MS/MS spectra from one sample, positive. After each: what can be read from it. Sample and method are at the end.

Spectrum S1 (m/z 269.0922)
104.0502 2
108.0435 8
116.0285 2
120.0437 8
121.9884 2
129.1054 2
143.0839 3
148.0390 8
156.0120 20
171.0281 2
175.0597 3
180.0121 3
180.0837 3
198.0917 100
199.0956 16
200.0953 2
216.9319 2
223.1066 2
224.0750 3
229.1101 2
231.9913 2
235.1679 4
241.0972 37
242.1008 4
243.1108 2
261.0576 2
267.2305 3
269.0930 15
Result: Losses from the precursor: CO to 241.0972. Formula candidates: C15H13N2O3+, score 0.94. Assuming C15H13N2O3+: main product ions: 241.0972 C14H13N2O2+, 198.0917 C13H12NO+, 148.0390 C8H6NO2+, 120.0437 C7H6NO+, 108.0435 C6H6NO+. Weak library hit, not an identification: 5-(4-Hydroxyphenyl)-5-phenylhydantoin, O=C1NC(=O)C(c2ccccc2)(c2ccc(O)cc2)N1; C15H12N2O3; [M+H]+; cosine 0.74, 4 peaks. tR 174 s.

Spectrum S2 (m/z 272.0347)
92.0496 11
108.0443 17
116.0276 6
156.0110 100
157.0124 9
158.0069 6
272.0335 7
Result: By mass alone: 108.0443 C6H6NO+, 92.0496 C6H6N+. Formula candidates: C7H15NO6PS+, score 0.18. tR 169 s.

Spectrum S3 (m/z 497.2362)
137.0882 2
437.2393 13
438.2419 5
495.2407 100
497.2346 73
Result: Tentative composition C20H42KO11+. Another ion of the same compound would help confirm this. tR 177 s.

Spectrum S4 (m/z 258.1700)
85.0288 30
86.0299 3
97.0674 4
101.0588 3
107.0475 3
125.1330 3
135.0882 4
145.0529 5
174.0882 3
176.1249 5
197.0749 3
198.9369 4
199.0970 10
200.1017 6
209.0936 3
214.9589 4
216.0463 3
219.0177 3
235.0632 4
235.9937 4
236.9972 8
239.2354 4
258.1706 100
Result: C13H24NO4+; most likely C13H23NO4 as [M+H]+. No structure assigned. tR 167 s.

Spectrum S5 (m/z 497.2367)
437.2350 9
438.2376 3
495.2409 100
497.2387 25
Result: Tentative composition C20H42KO11+. Another ion of the same compound would help confirm this. Much of the strong signal is not assigned to this ion. tR 178 s.

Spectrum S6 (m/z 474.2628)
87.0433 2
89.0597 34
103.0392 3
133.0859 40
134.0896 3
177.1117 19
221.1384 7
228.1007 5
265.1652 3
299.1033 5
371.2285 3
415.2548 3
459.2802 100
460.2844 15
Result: By mass alone: 133.0859 C6H13O3+, 89.0597 C4H9O2+. tR 178 s.

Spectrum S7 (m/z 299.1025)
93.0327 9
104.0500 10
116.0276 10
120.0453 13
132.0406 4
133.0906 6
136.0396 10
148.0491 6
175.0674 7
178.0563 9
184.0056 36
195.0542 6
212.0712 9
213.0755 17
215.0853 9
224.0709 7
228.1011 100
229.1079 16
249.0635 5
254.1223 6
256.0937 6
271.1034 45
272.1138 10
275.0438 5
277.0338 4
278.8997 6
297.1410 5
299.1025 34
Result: Tentative composition C16H15N2O4+. tR 178 s.

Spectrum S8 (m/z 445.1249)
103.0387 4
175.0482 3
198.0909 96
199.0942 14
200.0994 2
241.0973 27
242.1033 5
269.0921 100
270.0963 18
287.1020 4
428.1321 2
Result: Losses from the precursor: C6H8O6 to 269.0921. tR 176 s.

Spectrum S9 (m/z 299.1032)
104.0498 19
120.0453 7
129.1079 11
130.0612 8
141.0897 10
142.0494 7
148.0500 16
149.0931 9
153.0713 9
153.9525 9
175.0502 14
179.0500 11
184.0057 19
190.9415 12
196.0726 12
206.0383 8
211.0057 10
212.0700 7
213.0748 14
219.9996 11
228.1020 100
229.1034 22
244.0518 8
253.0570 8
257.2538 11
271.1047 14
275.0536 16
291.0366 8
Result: Tentative composition C16H15N2O4+. tR 180 s.

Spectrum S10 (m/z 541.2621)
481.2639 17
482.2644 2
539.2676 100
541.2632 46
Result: Tentative composition C22H46KO12+. This scan alone may not settle the call. Much of the strong signal is not assigned to this ion. tR 182 s.

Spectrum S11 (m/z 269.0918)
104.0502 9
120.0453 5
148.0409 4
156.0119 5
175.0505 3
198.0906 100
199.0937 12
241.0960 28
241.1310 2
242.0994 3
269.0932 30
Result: Losses from the precursor: CO to 241.0960. Formula candidates: C15H13N2O3+, score 0.56. The first would be C15H12N2O3 as [M+H]+. Assuming C15H13N2O3+: peaks explained: 241.0960 C14H13N2O2+, 198.0906 C13H12NO+, 104.0502 C7H6N+. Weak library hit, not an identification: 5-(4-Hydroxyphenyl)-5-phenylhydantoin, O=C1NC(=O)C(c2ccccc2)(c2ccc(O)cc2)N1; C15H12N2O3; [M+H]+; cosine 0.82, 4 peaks. tR 177 s.

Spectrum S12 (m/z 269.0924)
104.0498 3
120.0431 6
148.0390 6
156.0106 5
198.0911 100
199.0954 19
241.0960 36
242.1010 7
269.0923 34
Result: Tentatively 5-(4-Hydroxyphenyl)-5-phenylhydantoin, O=C1NC(=O)C(c2ccccc2)(c2ccc(O)cc2)N1 (C15H12N2O3, [M+H]+). Likely class: Azolidines. (p = 0.58). tR 175 s.
Ranked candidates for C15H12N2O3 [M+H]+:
5-(4-Hydroxyphenyl)-5-phenylhydantoin, O=C1NC(=O)C(c2ccccc2)(c2ccc(O)cc2)N1 58%
3'-HPPH, O=C1NC(=O)C(c2ccccc2)(c2cccc(O)c2)N1 7%
something else 35%
Peak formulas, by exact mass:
m/z 148.0390 C8H6NO2+ (C7H7NO lost)
m/z 198.0911 C13H12NO+ (C2HNO2 lost)
m/z 241.0960 C14H13N2O2+ (CO lost)
m/z 269.0923 precursor

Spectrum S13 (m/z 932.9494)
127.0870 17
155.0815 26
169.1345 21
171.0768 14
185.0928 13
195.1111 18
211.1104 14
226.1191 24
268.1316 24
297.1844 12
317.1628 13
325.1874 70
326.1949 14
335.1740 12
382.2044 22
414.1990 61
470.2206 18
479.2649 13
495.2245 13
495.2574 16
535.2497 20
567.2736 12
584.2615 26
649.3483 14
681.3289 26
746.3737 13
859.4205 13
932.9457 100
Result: By mass alone: 155.0815 C7H11N2O2+, 127.0870 C6H11N2O+. tR 166 s.

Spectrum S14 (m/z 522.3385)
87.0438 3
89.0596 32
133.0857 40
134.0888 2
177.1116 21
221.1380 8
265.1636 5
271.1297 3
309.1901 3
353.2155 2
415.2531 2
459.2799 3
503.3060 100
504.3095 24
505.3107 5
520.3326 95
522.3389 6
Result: Tentatively undecaethylene glycol, OCCOCCOCCOCCOCCOCCOCCOCCOCCOCCOCCO (C22H46O12, [M+NH4]+). What was isolated is the M+2 isotope of that ion. (p = 0.62). tR 181 s.

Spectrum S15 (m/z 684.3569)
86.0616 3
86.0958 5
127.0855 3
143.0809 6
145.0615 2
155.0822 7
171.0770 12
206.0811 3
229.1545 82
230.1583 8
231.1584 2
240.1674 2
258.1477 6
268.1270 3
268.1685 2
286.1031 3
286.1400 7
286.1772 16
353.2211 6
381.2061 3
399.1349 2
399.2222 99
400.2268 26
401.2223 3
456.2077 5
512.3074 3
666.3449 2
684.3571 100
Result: C30H50N7O11+; most likely C30H49N7O11 as [M+H]+. No structure assigned. (p = 0.88). tR 182 s.
Peak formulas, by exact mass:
m/z 86.0958 C5H12N+
m/z 143.0809 C6H11N2O2+
m/z 171.0770 C7H11N2O3+
m/z 229.1545 C11H21N2O3+
m/z 258.1477 C16H20NO2+
m/z 286.1772 C14H20N7+
m/z 353.2211 C22H29N2O2+
m/z 456.2077 C19H30N5O8+
m/z 684.3571 precursor

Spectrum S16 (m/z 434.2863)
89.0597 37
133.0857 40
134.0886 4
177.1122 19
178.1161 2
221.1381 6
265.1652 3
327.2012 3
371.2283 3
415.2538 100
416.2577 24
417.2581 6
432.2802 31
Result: Tentatively Nonaethylene glycol, OCCOCCOCCOCCOCCOCCOCCOCCOCCO (C18H38O10, [M+NH4]+). What was isolated is the M+2 isotope of that ion. (p = 0.54). tR 172 s.

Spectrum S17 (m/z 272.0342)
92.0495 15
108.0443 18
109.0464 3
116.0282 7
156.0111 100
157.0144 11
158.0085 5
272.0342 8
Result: By mass alone: 108.0443 C6H6NO+, 92.0495 C6H6N+. Formula candidates: C9H10N3O5S+, score 0.16. tR 171 s.

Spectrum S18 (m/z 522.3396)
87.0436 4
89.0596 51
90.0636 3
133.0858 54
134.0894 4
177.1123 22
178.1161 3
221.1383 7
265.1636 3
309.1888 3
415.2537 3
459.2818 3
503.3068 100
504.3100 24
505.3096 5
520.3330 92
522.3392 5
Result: Likely undecaethylene glycol, OCCOCCOCCOCCOCCOCCOCCOCCOCCOCCOCCO (C22H46O12, [M+NH4]+). What was isolated is the M+2 isotope of that ion. (p = 0.71). tR 180 s.

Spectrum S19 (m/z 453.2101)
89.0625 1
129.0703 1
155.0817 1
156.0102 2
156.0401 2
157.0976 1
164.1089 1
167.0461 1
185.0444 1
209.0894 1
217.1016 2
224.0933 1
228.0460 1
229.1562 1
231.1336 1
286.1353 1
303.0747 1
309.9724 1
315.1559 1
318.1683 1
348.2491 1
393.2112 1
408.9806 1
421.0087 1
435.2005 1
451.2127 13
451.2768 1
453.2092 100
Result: Tentative composition C24H31F2O6+. This scan alone may not settle the call. tR 171 s.

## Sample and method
Sample origin: Homo sapiens
Acquired on: maXis
Study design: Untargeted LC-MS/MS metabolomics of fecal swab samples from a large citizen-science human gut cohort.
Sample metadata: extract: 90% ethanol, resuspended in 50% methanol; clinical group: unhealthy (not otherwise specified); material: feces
Dataset: AmericanGut3K dataset
